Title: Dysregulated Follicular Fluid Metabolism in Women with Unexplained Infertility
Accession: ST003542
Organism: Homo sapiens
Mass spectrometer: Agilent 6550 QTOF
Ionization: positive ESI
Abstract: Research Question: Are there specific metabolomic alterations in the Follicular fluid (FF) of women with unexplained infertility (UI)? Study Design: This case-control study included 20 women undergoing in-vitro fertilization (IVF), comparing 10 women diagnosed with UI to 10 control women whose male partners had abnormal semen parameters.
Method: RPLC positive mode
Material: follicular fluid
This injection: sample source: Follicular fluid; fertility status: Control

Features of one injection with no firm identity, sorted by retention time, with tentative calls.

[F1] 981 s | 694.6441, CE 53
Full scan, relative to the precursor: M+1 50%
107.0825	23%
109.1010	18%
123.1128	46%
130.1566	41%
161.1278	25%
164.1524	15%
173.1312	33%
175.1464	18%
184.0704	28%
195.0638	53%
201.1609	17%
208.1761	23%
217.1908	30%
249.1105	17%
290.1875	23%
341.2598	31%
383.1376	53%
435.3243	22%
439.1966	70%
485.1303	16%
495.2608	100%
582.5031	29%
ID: Best ion formula, uncertain: C47H84NO2+. Some main peaks are unassigned, so the spectrum may be mixed.

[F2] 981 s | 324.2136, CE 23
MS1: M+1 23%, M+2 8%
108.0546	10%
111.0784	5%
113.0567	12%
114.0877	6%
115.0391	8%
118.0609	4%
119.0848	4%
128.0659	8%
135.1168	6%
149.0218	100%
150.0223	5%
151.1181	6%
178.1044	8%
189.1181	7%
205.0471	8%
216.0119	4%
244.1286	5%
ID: The ion is C18H30NO4+. Likely class: Benzene and substituted derivatives. A better scan would help confirm this. Estimated probability 0.93.
Annotated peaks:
  111.0784 C7H11O+
  119.0848 C9H11+
  149.0218 C8H5O3+
  178.1044 C7H16NO4+

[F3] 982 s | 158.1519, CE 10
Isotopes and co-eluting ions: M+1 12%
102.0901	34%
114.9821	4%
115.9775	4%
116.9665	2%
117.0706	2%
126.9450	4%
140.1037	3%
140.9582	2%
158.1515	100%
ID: Likely formula C9H19NO ([M+H]+, ion C9H20NO+). A better scan would help confirm this. Estimated probability 0.81.
Annotated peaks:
  102.0901 C5H12NO+ (loss of C4H8)
  158.1515 precursor

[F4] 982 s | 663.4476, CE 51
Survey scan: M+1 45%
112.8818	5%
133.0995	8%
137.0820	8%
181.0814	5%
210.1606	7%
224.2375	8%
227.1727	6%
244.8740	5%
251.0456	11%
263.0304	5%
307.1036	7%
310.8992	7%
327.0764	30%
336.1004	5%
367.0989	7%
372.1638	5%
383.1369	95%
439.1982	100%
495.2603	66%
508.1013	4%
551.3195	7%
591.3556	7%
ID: Likely Tris(2,4-di-tert-butylphenyl)phosphate, CC(C)(C)c1ccc(OP(=O)(Oc2ccc(C(C)(C)C)cc2C(C)(C)C)Oc2ccc(C(C)(C)C)cc2C(C)(C)C)c(C(C)(C)C)c1 or a close isomer (C42H63O4P, [M+H]+). Likely class: Organic phosphoric acids and derivatives. Estimated probability 0.78.
Annotated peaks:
  133.0995 C10H13+
  383.1369 C22H24O4P+
  439.1982 C26H32O4P+
  495.2603 C30H40O4P+
  551.3195 C34H48O4P+
  591.3556 C37H52O4P+ (loss of C5H12)
Candidates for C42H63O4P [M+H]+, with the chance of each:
  0.41 Tris(2,4-di-tert-butylphenyl)phosphate, CC(C)(C)c1ccc(OP(=O)(Oc2ccc(C(C)(C)C)cc2C(C)(C)C)Oc2ccc(C(C)(C)C)cc2C(C)(C)C)c(C(C)(C)C)c1
  0.03 tris(3,5-ditert-butylphenyl) phosphate, CC(C)(C)c1cc(OP(=O)(Oc2cc(C(C)(C)C)cc(C(C)(C)C)c2)Oc2cc(C(C)(C)C)cc(C(C)(C)C)c2)cc(C(C)(C)C)c1
  0.56 other

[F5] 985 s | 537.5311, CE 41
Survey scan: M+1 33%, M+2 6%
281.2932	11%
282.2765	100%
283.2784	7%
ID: [M+H]+ of C34H68N2O2; a weak lead is N-[2-(hexadecanoylamino)ethyl]hexadecanamide, CCCCCCCCCCCCCCCC(=O)NCCNC(=O)CCCCCCCCCCCCCCC or something close to it. Likely class: Fatty Acyls. Estimated probability 0.67.
Annotated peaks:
  281.2932 C18H37N2+
  282.2765 C18H36NO+
Candidates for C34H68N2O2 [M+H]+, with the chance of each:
  0.67 N-[2-(hexadecanoylamino)ethyl]hexadecanamide, CCCCCCCCCCCCCCCC(=O)NCCNC(=O)CCCCCCCCCCCCCCC
  0.03 2-hexyl-N-[2-(2-hexyldecanoylamino)ethyl]decanamide, CCCCCCCCC(CCCCCC)C(=O)NCCNC(=O)C(CCCCCC)CCCCCCCC
  0.30 other

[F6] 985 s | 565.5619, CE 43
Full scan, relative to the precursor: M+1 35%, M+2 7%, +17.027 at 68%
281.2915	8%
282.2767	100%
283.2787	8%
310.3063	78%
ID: Likely N-[2-(hexadecanoylamino)ethyl]octadecanamide, CCCCCCCCCCCCCCCCCC(=O)NCCNC(=O)CCCCCCCCCCCCCCC or a close isomer (C36H72N2O2, [M+H]+). Estimated probability 0.72.
Annotated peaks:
  281.2915 C18H37N2+
  282.2767 C18H36NO+
  310.3063 C20H40NO+
Candidates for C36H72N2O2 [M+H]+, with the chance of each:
  0.72 N-[2-(hexadecanoylamino)ethyl]octadecanamide, CCCCCCCCCCCCCCCCCC(=O)NCCNC(=O)CCCCCCCCCCCCCCC
  0.28 other

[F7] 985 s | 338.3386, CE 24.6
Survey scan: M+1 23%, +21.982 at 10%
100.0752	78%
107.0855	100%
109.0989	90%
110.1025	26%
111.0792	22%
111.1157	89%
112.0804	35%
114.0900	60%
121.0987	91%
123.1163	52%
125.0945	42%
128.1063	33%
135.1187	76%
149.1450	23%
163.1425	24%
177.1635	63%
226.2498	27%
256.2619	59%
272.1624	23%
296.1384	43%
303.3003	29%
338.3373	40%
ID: The ion is C22H44NO+.

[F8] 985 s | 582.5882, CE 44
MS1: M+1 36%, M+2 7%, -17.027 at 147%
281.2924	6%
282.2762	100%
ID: Best ion formula, uncertain: C36H76N3O2+. Estimated probability 0.51.
Annotated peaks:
  281.2924 C18H37N2+
  282.2762 C18H36NO+
Candidates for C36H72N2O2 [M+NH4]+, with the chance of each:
  0.43 N-[2-(hexadecanoylamino)ethyl]octadecanamide, CCCCCCCCCCCCCCCCCC(=O)NCCNC(=O)CCCCCCCCCCCCCCC
  0.57 other

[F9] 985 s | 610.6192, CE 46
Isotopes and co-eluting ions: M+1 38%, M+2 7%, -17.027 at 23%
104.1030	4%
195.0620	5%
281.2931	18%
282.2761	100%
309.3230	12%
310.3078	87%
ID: Best ion formula, uncertain: C38H80N3O2+. This ion alone may not settle the call. Estimated probability 0.64.
Annotated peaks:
  281.2931 C18H37N2+
  282.2761 C18H36NO+
  309.3230 C20H41N2+
  310.3078 C20H40NO+

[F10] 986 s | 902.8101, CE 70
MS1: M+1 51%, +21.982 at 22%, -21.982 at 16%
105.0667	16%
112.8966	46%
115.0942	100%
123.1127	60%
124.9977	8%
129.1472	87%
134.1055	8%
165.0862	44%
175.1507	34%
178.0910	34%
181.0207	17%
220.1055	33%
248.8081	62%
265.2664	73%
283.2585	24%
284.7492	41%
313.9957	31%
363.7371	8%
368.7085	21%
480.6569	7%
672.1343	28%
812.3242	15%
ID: Best ion formula, uncertain: C57H108NO6+. Some main peaks are unassigned, so the spectrum may be mixed.

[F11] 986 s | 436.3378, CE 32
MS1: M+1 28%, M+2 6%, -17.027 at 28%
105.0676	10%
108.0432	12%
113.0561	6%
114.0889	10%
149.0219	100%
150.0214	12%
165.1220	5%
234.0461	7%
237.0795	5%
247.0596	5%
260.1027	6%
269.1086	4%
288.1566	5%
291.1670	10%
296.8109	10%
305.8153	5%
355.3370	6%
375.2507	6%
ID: Best ion formula, uncertain: C26H46NO4+. Likely class: Benzene and substituted derivatives. Estimated probability 0.61.
Annotated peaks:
  149.0219 C8H5O3+

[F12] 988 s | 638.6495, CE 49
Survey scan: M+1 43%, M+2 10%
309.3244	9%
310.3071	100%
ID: Ranked ion formulas (unconfirmed): C40H84N3O2+ (score 0.17, explains 66%).

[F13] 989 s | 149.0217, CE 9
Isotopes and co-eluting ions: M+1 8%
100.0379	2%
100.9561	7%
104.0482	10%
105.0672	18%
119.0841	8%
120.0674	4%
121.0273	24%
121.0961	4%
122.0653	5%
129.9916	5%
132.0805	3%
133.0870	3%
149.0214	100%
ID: Best ion formula, uncertain: C8H5O3+. Possibly formed in the source.

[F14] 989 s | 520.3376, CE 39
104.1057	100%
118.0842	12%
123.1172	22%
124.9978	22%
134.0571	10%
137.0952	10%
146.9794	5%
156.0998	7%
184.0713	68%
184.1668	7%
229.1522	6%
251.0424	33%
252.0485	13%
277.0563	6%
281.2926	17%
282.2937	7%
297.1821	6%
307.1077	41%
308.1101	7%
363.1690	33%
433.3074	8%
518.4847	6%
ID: Likely formula C26H50NO7P ([M+H]+, ion C26H51NO7P+). Likely class: Glycerophospholipids. Estimated probability 0.70.
Annotated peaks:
  104.1057 C5H14NO+
  118.0842 C5H12NO2+
  124.9978 C2H6O4P+
  137.0952 C9H13O+
  156.0998 C8H14NO2+
  184.0713 C5H15NO4P+
  184.1668 C11H22NO+
  251.0424 C12H12O4P+

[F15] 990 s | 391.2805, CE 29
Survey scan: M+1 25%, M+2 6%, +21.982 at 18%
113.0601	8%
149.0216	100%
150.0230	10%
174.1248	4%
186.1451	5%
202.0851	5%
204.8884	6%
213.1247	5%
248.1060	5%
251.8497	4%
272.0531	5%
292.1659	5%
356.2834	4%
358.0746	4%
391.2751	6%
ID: [M+H]+ of C24H38O4; a weak lead is Dioctyl Phthalate, CCCCCCCCOC(=O)c1ccccc1C(=O)OCCCCCCCC or something close to it. Likely class: Benzene and substituted derivatives. Estimated probability 0.55.
Annotated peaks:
  149.0216 C8H5O3+
  213.1247 C15H17O+
  391.2751 precursor

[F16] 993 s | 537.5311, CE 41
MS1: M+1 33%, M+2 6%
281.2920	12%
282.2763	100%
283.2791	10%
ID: [M+H]+ of C34H68N2O2; a weak lead is N-[2-(hexadecanoylamino)ethyl]hexadecanamide, CCCCCCCCCCCCCCCC(=O)NCCNC(=O)CCCCCCCCCCCCCCC or something close to it. Likely class: Fatty Acyls. Estimated probability 0.68.
Annotated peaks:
  281.2920 C18H37N2+
  282.2763 C18H36NO+
Candidates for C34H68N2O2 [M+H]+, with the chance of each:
  0.68 N-[2-(hexadecanoylamino)ethyl]hexadecanamide, CCCCCCCCCCCCCCCC(=O)NCCNC(=O)CCCCCCCCCCCCCCC
  0.32 other

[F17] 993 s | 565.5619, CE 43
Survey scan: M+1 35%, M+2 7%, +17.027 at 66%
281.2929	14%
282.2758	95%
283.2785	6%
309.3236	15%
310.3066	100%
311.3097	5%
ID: Likely N-[2-(hexadecanoylamino)ethyl]octadecanamide, CCCCCCCCCCCCCCCCCC(=O)NCCNC(=O)CCCCCCCCCCCCCCC or a close isomer (C36H72N2O2, [M+H]+). Likely class: Fatty Acyls. Estimated probability 0.73.
Annotated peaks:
  281.2929 C18H37N2+
  282.2758 C18H36NO+
  309.3236 C20H41N2+
  310.3066 C20H40NO+
Candidates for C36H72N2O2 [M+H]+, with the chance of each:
  0.73 N-[2-(hexadecanoylamino)ethyl]octadecanamide, CCCCCCCCCCCCCCCCCC(=O)NCCNC(=O)CCCCCCCCCCCCCCC
  0.27 other

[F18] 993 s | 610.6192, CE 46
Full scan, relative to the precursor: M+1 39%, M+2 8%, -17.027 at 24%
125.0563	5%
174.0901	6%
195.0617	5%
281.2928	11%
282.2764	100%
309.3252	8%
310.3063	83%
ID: Best ion formula, uncertain: C38H80N3O2+. This ion alone may not settle the call. Estimated probability 0.81.
Annotated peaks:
  281.2928 C18H37N2+
  282.2764 C18H36NO+
  310.3063 C20H40NO+

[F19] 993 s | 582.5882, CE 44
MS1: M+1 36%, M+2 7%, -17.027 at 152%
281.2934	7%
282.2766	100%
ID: Best ion formula, uncertain: C36H76N3O2+. Estimated probability 0.51.
Annotated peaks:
  281.2934 C18H37N2+
  282.2766 C18H36NO+
Candidates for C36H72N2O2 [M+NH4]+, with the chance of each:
  0.43 N-[2-(hexadecanoylamino)ethyl]octadecanamide, CCCCCCCCCCCCCCCCCC(=O)NCCNC(=O)CCCCCCCCCCCCCCC
  0.57 other

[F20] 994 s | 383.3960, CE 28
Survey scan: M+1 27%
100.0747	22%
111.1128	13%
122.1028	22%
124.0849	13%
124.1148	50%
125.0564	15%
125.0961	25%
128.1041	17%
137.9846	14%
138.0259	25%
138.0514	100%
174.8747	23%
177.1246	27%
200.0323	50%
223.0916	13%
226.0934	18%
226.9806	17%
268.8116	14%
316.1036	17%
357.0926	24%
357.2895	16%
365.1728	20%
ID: By mass alone: 124.0849 C6H10N3+, 100.0747 C5H10NO+.

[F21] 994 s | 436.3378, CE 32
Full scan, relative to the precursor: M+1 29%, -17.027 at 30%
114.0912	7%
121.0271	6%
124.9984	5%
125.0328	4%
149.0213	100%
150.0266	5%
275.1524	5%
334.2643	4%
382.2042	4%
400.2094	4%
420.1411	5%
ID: Best ion formula, uncertain: C26H46NO4+. Likely class: Benzene and substituted derivatives. Estimated probability 0.58.
Annotated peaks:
  121.0271 C7H5O2+
  149.0213 C8H5O3+

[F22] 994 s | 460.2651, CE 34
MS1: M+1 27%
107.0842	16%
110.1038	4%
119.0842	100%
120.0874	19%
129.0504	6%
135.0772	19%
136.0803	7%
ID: The ion is C26H38NO6+. A better scan would help confirm this. Estimated probability 0.93.
Annotated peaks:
  107.0842 C8H11+
  119.0842 C9H11+
